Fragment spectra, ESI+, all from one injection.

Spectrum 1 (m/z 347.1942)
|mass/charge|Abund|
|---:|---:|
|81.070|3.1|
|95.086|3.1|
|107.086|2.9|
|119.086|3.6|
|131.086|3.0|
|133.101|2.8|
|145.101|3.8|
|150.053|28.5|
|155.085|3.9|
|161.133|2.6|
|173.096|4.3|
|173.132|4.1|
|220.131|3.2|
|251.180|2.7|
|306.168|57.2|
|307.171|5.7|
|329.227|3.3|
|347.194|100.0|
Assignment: Small ions: 173.132 C13H17+, 145.101 C11H13+, 131.086 C10H11+, 119.086 C9H11+, 95.086 C7H11+, 81.070 C6H9+. Formula: undetermined. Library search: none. Retention 4.3 min.

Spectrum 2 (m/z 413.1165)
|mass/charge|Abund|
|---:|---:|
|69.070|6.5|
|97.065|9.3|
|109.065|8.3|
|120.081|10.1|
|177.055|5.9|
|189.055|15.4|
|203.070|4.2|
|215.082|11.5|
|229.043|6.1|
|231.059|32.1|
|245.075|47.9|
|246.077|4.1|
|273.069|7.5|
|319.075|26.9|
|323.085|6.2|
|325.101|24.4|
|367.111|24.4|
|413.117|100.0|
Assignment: Precursor loses CH2O2 to 367.111. Ranked ion formulas (unconfirmed): C21H21N2O5S+, score 0.88; C15H22N2NaO10+, score 0.09. If right, neutral C21H20N2O5S, [M+H]+. Assuming C21H21N2O5S+: peaks explained: 367.111 C20H19N2O3S+, 325.101 C18H17N2O2S+, 323.085 C18H15N2O2S+, 319.075 C15H15N2O4S+, 273.069 C14H13N2O2S+, 245.075 C13H13N2OS+, 231.059 C12H11N2OS+, 229.043 C12H9N2OS+, 215.082 C12H11N2O2+, 203.070 C12H11O3+, 189.055 C11H9O3+, 177.055 C10H9O3+, 120.081 C8H10N+, 109.065 C7H9O+, 97.065 C6H9O+, 69.070 C5H9+. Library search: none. Retention 4.2 min.

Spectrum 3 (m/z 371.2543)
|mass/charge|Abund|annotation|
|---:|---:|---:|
|70.065|8.9|C4H8N+|
|84.044|4.3|C4H6NO+|
|86.060|100.0|C4H8NO+|
|87.044|7.4|C4H7O2+|
|101.060|4.1|C5H9O2+|
|104.071|4.2|C4H10NO2+|
|111.044|4.3|C6H7O2+|
|129.055|7.4|C6H9O3+|
|147.065|8.8|C6H11O4+|
|154.086|69.5|C8H12NO2+|
|171.113|5.4|C8H15N2O2+|
|172.097|53.5|C8H14NO3+|
|183.138|3.7||
|228.066|4.6||
|257.129|4.8||
|268.191|9.4|C15H26NO3+|
|284.128|4.4||
|371.255|39.0|C19H35N2O5+ (precursor)|
Assignment: Best ion formula, uncertain: C19H35N2O5+. Confidence 0.87. Retention 4.2 min.

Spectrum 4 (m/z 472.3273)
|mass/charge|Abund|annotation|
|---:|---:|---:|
|70.065|16.0||
|86.060|2.0||
|97.101|2.4|C7H13+|
|98.097|11.2||
|112.076|38.0||
|114.091|7.6||
|125.096|3.5|C8H13O+|
|189.112|2.0||
|196.170|2.0||
|212.165|51.7|C12H22NO2+|
|213.168|3.5||
|250.180|15.4|C15H24NO2+|
|268.191|2.5|C15H26NO3+|
|324.217|7.0|C18H30NO4+|
|342.227|14.2|C18H32NO5+|
|343.231|1.6||
|454.317|4.8|C25H44NO6+ loss of H2O|
|472.327|100.0|C25H46NO7+ (precursor)|
Assignment: Best ion formula, uncertain: C25H46NO7+. This spectrum alone may not be enough to confirm it. Confidence 0.62. Retention 4.2 min.

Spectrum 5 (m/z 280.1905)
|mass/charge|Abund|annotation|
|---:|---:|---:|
|70.065|23.6|C4H8N+|
|81.070|29.3|C6H9+|
|84.044|45.8|C4H6NO+|
|84.081|27.7|C5H10N+|
|97.101|44.9|C7H13+|
|102.055|46.0|C4H8NO2+|
|125.096|100.0|C8H13O+|
|139.039|83.2|C7H7O3+|
|139.075|29.9|C8H11O2+|
|167.070|26.2|C9H11O3+|
|181.122|77.8|C11H17O2+ loss of C5H9NO|
|207.102|50.1|C12H15O3+ loss of C4H11N|
|209.117|27.0|C12H17O3+ loss of C4H9N|
|223.096|32.5||
|238.120|25.0||
|239.128|27.0||
|251.128|44.9||
|264.194|37.2||
Assignment: Ion C16H26NO3+, likely [M+H]+ of C16H25NO3; structure open. This scan alone may not settle the call. Confidence 0.80. Retention 4.3 min.
Possible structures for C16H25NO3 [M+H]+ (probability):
  deoxyakanthomycin, CC1CC(C)C(c2c(O)ccnc2O)C(C)C(C)(O)C1 (0.39)
  other (0.61)

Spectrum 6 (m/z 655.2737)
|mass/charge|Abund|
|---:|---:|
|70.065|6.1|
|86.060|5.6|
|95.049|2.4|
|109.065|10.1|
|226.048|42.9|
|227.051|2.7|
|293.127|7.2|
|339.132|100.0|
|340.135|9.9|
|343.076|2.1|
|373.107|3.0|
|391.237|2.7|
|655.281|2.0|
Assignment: Small ions: 109.065 C7H9O+, 86.060 C4H8NO+, 70.065 C4H8N+. Formula: undetermined. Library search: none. Retention 4.3 min.

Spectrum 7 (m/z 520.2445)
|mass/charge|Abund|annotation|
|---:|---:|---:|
|86.060|21.9|C4H8NO+|
|161.060|13.0|C10H9O2+|
|170.045|33.8|C7H8NO4+|
|183.092|14.9|C12H11N2+|
|198.128|39.5|C14H16N+|
|199.087|42.5|C12H11N2O+|
|212.144|55.9|C15H18N+|
|218.081|27.3|C12H12NO3+|
|229.097|34.3|C13H13N2O2+|
|236.092|44.8|C12H14NO4+|
|239.155|18.3|C16H19N2+|
|254.118|81.6|C16H16NO2+|
|285.160|100.0|C17H21N2O2+|
|390.182|13.1|C23H24N3O3+|
|408.192|12.3|C23H26N3O4+|
|436.187|26.8|C24H26N3O5+ loss of C5H8O|
|454.198|17.8|C24H28N3O6+ loss of C5H6|
|520.242|38.3|C29H34N3O6+ (precursor)|
Assignment: Ion C29H34N3O6+, likely [M+H]+ of C29H33N3O6; structure open. Confidence 0.79. Retention 4.2 min.

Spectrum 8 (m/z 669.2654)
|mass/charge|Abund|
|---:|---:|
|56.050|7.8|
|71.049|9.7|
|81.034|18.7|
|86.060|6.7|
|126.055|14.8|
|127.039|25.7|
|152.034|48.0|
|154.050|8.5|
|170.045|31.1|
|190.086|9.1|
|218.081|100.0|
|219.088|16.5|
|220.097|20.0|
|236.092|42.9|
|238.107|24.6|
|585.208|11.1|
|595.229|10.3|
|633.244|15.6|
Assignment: Precursor loses 2 H2O to 633.244. Ranked ion formulas (unconfirmed): C34H41N2O12+, score 0.62. If right, neutral C34H40N2O12, [M+H]+. Assuming C34H41N2O12+: assigned ions: 633.244 C34H37N2O10+, 595.229 C31H35N2O10+, 585.208 C29H33N2O11+, 238.107 C12H16NO4+, 236.092 C12H14NO4+, 220.097 C12H14NO3+, 218.081 C12H12NO3+, 190.086 C11H12NO2+, 170.045 C7H8NO4+, 154.050 C7H8NO3+, 152.034 C7H6NO3+, 127.039 C6H7O3+, 126.055 C6H8NO2+, 86.060 C4H8NO+, 81.034 C5H5O+, 71.049 C4H7O+, 56.050 C3H6N+. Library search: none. Retention 4.2 min.

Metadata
Species named by the depositors: Alternaria
MS platform: Q Exactive
Study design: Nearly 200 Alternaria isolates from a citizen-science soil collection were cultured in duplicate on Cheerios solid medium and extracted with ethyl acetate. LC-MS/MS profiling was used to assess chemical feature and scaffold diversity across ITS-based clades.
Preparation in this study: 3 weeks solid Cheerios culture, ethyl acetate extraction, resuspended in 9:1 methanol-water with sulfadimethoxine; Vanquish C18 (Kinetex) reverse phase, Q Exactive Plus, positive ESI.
Extract: ethyl acetate
Method: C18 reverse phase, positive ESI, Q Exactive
Material: fungal culture extract
Time: 3 weeks
Data set: Chemical and Genetic Fungal Diversity
Keywords: LCMS, ALTERNARIA
Repository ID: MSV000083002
